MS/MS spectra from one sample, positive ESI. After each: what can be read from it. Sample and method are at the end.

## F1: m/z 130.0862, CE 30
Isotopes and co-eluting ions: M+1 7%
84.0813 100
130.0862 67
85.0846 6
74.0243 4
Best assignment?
Likely formula C6H11NO2 ([M+H]+, ion C6H12NO2+). Estimated probability 0.83. RT 6.8 min.
Chance of each structure for C6H11NO2 [M+H]+: 0.14 Pipecolic acid, O=C(O)C1CCCCN1; 0.86 not listed
Peak assignments: m/z 130.0862 precursor; m/z 84.0813 C5H10N+; m/z 74.0243 C2H4NO2+

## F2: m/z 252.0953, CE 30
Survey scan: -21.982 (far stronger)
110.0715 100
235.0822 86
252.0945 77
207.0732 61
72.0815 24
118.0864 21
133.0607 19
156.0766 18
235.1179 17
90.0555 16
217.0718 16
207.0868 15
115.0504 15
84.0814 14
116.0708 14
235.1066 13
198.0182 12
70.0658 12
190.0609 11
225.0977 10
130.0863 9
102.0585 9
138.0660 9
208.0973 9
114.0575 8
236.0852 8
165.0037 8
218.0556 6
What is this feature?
Tentative composition C9H15N3NaO4+. This ion alone may not settle the call. Estimated probability 0.88. RT 6.8 min.
Peak assignments: m/z 252.0945 precursor; m/z 207.0732 C8H12N2NaO3+; m/z 156.0766 C6H10N3O2+; m/z 138.0660 C6H8N3O+; m/z 133.0607 C4H9N2O3+; m/z 130.0863 C6H12NO2+; m/z 118.0864 C5H12NO2+; m/z 116.0708 C5H10NO2+; m/z 115.0504 C4H7N2O2+; m/z 110.0715 C5H8N3+; m/z 90.0555 C3H8NO2+; m/z 84.0814 C5H10N+; m/z 72.0815 C4H10N+; m/z 70.0658 C4H8N+

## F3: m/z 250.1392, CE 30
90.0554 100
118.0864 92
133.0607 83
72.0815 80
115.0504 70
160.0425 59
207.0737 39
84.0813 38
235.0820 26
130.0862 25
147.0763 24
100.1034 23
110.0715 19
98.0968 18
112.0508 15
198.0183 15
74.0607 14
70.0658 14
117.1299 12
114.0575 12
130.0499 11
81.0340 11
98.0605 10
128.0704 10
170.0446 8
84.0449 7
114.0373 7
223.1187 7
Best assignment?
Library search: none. Ranked ion formulas (unconfirmed): C9H20N3O5+ (score 0.21, explains 70%). Small ions: 147.0763 C5H11N2O3+, 130.0499 C5H8NO3+, 118.0864 C5H12NO2+, 115.0504 C4H7N2O2+, 98.0968 C6H12N+, 98.0605 C5H8NO+, 90.0554 C3H8NO2+, 84.0813 C5H10N+, 84.0449 C4H6NO+, 74.0607 C3H8NO+, 72.0815 C4H10N+, 70.0658 C4H8N+. RT 6.8 min.

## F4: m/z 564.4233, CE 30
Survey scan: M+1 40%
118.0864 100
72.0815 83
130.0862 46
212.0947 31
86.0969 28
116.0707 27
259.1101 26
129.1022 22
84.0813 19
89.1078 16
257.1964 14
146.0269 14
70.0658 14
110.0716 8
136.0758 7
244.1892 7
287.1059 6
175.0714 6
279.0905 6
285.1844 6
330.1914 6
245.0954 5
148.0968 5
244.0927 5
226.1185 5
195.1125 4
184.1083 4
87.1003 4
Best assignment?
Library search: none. Formula: undetermined. Small ions: 148.0968 C6H14NO3+, 118.0864 C5H12NO2+, 116.0707 C5H10NO2+, 89.1078 C4H13N2+, 86.0969 C5H12N+, 84.0813 C5H10N+, 72.0815 C4H10N+, 70.0658 C4H8N+. RT 6.9 min.

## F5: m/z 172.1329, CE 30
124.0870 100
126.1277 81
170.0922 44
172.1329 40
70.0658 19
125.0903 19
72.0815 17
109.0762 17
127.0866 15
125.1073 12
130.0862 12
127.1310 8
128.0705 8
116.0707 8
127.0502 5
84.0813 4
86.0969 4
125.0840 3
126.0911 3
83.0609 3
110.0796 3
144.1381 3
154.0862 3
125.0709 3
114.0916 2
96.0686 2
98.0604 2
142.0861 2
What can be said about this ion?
Likely formula C9H17NO2 ([M+H]+, ion C9H18NO2+). RT 6.9 min.

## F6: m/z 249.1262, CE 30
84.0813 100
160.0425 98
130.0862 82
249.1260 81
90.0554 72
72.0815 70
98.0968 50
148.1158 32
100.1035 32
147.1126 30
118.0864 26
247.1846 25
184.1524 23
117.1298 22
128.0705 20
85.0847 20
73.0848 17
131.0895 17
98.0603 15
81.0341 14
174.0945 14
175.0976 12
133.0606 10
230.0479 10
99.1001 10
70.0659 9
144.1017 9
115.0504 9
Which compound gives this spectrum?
Tentative composition C10H21N2O3S+. This spectrum alone may not be enough to confirm it. Estimated probability 0.76. The spectrum may be mixed. RT 7.0 min.
Chance of each structure for C10H20N2O3S [M+H]+: 0.21 CSCCC(NC(=O)C(N)C(C)C)C(=O)O; 0.79 not listed
Peak assignments: m/z 249.1260 precursor; m/z 174.0945 C8H16NOS+; m/z 160.0425 C6H10NO2S+; m/z 148.1158 C7H18NS+; m/z 147.1126 C6H15N2O2+; m/z 144.1017 C7H14NO2+; m/z 133.0606 C4H9N2O3+; m/z 130.0862 C6H12NO2+; m/z 128.0705 C6H10NO2+; m/z 118.0864 C5H12NO2+; m/z 115.0504 C4H7N2O2+; m/z 98.0968 C6H12N+; m/z 98.0603 C5H8NO+; m/z 90.0554 C3H8NO2+; m/z 84.0813 C5H10N+; m/z 81.0341 C5H5O+; m/z 72.0815 C4H10N+; m/z 70.0659 C4H8N+

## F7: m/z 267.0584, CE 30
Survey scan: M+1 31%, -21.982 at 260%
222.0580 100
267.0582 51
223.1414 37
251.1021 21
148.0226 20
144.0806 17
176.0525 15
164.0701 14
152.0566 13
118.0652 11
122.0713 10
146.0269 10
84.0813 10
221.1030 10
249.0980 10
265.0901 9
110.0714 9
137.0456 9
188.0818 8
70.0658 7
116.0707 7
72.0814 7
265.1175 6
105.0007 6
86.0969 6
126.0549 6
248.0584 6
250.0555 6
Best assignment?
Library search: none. Formula: undetermined. Small ions: 116.0707 C5H10NO2+, 84.0813 C5H10N+, 72.0814 C4H10N+, 70.0658 C4H8N+. RT 7.0 min.

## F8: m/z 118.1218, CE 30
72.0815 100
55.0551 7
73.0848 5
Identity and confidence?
Tentative composition C6H16NO+. Estimated probability 0.72. The spectrum may be mixed. RT 7.0 min.
Peak assignments: m/z 72.0815 C4H10N+; m/z 55.0551 C4H7+

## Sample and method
Organism: Mus musculus gut microbiota
MS platform: Thermo Q Exactive Orbitrap
Study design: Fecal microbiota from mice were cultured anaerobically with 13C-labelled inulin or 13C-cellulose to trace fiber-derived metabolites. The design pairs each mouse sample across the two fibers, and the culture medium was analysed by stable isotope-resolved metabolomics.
Sample: time: 24 h; treatment: 13C-cellulose; method: HILIC positive mode; dose: 4 g/L; material: culture medium of fecal microbiota
Study: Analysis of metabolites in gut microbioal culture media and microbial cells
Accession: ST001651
